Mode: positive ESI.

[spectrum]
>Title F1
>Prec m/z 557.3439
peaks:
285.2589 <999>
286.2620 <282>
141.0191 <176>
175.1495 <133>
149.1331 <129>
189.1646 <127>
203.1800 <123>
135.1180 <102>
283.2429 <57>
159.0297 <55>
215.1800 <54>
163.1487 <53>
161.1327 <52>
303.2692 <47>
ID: Ion C28H49N2O9+, likely [M+NH4]+ of C28H45NO9; structure open. Likely class: Steroids and steroid derivatives. Estimated probability 0.76. Eluted at 5.1 min.
Peaks:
135.1180: C10H15+
141.0191: C6H5O4+
149.1331: C11H17+
159.0297: C6H7O5+
161.1327: C12H17+
163.1487: C12H19+
175.1495: C13H19+
189.1646: C14H21+
203.1800: C15H23+
215.1800: C16H23+
283.2429: C21H31+
285.2589: C21H33+
303.2692: C21H35O+
Possible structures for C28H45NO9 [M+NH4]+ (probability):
0.07 CC(OC1OC(C(=O)O)C(O)C(O)C1O)C1CCC2C3CCC4CC(OC(N)=O)CCC4(C)C3CCC12C (in silico)
0.03 CC(OC(N)=O)C1CCC2C3CCC4CC(OC5OC(C(=O)O)C(O)C(O)C5O)CCC4(C)C3CCC12C (in silico)
0.90 something else

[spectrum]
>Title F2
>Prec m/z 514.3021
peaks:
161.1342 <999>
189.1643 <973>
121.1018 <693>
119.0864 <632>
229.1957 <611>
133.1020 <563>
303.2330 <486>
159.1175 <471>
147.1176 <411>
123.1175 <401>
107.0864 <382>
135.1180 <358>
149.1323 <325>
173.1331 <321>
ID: Ranked ion formulas (unconfirmed): C26H44NO9+ (score 0.61, explains 92%). Assuming C26H44NO9+: assigned ions: 303.2330 C20H31O2+, 229.1957 C17H25+, 189.1643 C14H21+, 173.1331 C13H17+, 161.1342 C12H17+, 159.1175 C12H15+, 147.1176 C11H15+, 135.1180 C10H15+, 133.1020 C10H13+, 123.1175 C9H15+, 121.1018 C9H13+, 119.0864 C9H11+, 107.0864 C8H11+. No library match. Eluted at 5.3 min.

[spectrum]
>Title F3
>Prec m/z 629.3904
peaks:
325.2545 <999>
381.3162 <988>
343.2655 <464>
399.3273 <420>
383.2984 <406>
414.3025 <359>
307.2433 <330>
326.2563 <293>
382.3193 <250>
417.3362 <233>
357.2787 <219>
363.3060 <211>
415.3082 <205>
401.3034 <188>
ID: Ion C33H57O11+, likely [M+H]+ of C33H56O11; structure open. Likely class: Steroids and steroid derivatives. A better scan would help confirm this. Estimated probability 0.89. Eluted at 4.9 min.
Peaks:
307.2433: C23H31+
325.2545: C23H33O+
343.2655: C23H35O2+
399.3273: C27H43O2+
415.3082: C23H43O6+

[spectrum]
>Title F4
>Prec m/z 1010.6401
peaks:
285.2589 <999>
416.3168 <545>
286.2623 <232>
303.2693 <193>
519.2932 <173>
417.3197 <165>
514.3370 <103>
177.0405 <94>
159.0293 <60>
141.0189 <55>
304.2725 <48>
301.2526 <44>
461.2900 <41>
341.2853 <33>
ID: Ion C54H92NO16+, likely [2M+NH4]+ of C27H44O8; structure open. Likely class: Steroids and steroid derivatives. Another ion of the same compound would help confirm this. Estimated probability 0.83. Eluted at 5.1 min.
Peaks:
141.0189: C6H5O4+
159.0293: C6H7O5+
177.0405: C6H9O6+
285.2589: C21H33+
303.2693: C21H35O+
416.3168: C26H42NO3+
461.2900: C27H41O6+
519.2932: C36H39O3+

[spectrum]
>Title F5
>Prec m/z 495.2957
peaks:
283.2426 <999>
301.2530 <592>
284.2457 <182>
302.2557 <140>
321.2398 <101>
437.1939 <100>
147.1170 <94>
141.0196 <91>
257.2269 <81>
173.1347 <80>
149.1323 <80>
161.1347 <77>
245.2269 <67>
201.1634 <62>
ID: Ion C27H43O8+, likely [M+H]+ of C27H42O8; structure open. Estimated probability 0.74. Eluted at 5.6 min.
Peaks:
141.0196: C6H5O4+
147.1170: C11H15+
245.2269: C18H29+
257.2269: C19H29+
283.2426: C21H31+
301.2530: C21H33O+
Possible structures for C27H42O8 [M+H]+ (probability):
0.19 CC(=O)C1CCC2C3CCC4CC(OC5OC(C(=O)O)C(O)C(O)C5O)CCC4(C)C3CCC12C (in silico)
0.81 something else

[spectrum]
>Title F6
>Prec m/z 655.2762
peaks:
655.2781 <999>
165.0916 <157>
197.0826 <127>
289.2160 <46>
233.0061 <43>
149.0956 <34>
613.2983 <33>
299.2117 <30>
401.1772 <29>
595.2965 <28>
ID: Best ion formula, uncertain: C36H39N4O8+. A better scan would help confirm this. Estimated probability 0.80. Eluted at 5.2 min.
Peaks:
149.0956: C8H11N3+•
165.0916: C10H13O2+
233.0061: C6H5N2O8+
289.2160: C17H27N3O+•
655.2781: C36H39N4O8+ (precursor)
Possible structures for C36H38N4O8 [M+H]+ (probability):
0.04 CCC(O)(CC)C(=O)CC1Cc2ccc3c(c2)C2(c4ccccc4NC2O3)c2oc(nc2-c2nc(C(=O)OC)co2)C(C(C)C)NC1=O
0.03 COc1ccc(CCNC(=O)c2c3nc4c(C(=O)NCCc5ccc(OC)c(OC)c5)ccc(C)c4oc-3c(C)c(=O)c2N)cc1OC
0.03 COC(=O)c1coc(-c2nc3oc2C24c5ccccc5NC2Oc2ccc(cc24)CC(CC(=O)C(O)C(C)(C)C)C(=O)NC3C(C)C)n1
0.90 something else

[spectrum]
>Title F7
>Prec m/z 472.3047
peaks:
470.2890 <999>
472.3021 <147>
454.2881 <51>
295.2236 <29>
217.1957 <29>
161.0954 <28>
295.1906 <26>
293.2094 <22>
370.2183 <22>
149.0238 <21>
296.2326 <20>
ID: The ion is C26H43NNaO5+. A better scan would help confirm this. Eluted at 5.1 min.

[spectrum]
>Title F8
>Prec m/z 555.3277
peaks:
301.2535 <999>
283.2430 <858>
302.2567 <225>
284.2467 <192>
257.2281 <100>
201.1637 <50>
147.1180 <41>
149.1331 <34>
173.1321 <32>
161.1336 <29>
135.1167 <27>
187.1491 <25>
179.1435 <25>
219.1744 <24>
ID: Ion C28H47N2O9+, likely [M+NH4]+ of C28H43NO9; structure open. Estimated probability 0.73. Eluted at 5.6 min.
Peaks:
147.1180: C11H15+
257.2281: C19H29+
283.2430: C21H31+
301.2535: C21H33O+
Possible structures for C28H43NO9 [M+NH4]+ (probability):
0.13 CC(=O)C1CCC2C3CCC4CC(OC(=O)NC5OC(C(=O)O)C(O)C(O)C5O)CCC4(C)C3CCC12C (in silico)
0.87 something else

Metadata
Organism or sample type: Homo sapiens
Mass spectrometer: maXis
Sample metadata: treatment: before probiotic supplement; method: C18 RP-UHPLC, positive, Bruker maXis Impact; material: urine; clinical group: pregnant
Title: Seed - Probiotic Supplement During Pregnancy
